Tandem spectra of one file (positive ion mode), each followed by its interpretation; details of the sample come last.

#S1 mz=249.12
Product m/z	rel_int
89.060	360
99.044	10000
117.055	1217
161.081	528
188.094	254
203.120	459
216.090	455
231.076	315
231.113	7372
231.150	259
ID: By mass alone: 117.055 C5H9O3+, 99.044 C5H7O2+. No confident formula. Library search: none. RT 2.9 min.

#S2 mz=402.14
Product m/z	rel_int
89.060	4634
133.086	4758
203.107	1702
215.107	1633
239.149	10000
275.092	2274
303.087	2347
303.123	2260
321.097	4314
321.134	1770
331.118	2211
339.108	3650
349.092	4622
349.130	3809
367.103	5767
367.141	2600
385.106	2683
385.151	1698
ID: By mass alone: 133.086 C6H13O3+, 89.060 C4H9O2+. Often a marker: 133.086 (polyethylene glycol unit), 89.060 (polyethylene glycol unit); isomers are possible. No confident formula. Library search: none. RT 2.9 min.

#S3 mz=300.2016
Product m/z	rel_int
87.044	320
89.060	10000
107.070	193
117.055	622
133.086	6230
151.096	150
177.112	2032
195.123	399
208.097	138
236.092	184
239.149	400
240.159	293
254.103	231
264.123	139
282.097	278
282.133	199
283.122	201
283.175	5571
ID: By mass alone: 89.060 C4H9O2+. Often a marker: 89.060 (polyethylene glycol unit); isomers are possible. No confident formula. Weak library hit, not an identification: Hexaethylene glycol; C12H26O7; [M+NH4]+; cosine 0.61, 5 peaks. RT 2.9 min.

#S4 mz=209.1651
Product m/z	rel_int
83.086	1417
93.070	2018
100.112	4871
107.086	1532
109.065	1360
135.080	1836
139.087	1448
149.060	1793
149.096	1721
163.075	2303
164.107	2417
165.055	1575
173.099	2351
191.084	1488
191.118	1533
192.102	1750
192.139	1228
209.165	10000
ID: By mass alone: 164.107 C10H14NO+, 149.096 C10H13O+, 139.087 C7H11N2O+, 135.080 C9H11O+, 109.065 C7H9O+, 107.086 C8H11+, 100.112 C6H14N+, 93.070 C7H9+, 83.086 C6H11+. No confident formula. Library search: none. RT 2.9 min.

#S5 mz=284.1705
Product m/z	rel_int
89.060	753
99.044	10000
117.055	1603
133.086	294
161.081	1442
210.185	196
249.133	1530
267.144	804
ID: By mass alone: 89.060 C4H9O2+. No confident formula. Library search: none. RT 2.9 min.

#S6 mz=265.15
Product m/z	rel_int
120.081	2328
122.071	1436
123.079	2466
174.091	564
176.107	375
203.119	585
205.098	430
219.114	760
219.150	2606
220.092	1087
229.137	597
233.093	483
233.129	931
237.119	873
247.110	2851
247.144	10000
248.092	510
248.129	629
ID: By mass alone: 122.071 C6H8N3+, 120.081 C8H10N+. Often a marker: 120.081 (phenylalanine immonium); isomers are possible. No confident formula. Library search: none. RT 2.9 min.

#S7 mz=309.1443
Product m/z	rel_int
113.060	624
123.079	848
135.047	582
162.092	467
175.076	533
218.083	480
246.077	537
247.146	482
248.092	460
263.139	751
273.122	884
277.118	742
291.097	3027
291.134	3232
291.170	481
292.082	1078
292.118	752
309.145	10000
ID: By mass alone: 113.060 C6H9O2+. No confident formula. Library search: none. RT 3.0 min.

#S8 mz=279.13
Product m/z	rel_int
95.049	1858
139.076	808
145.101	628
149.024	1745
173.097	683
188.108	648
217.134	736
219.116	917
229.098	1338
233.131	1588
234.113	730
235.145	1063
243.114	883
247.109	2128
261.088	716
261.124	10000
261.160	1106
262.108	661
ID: By mass alone: 95.049 C6H7O+. No confident formula. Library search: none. RT 3.0 min.

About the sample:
Source given for the study: environmental samples
Acquired on: Q Exactive
Study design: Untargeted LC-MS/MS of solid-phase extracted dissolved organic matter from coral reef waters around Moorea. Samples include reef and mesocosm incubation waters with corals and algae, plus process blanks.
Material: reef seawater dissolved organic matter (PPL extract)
Extract: solid-phase extraction (PPL)
Setting: coral reef, Moorea
Project: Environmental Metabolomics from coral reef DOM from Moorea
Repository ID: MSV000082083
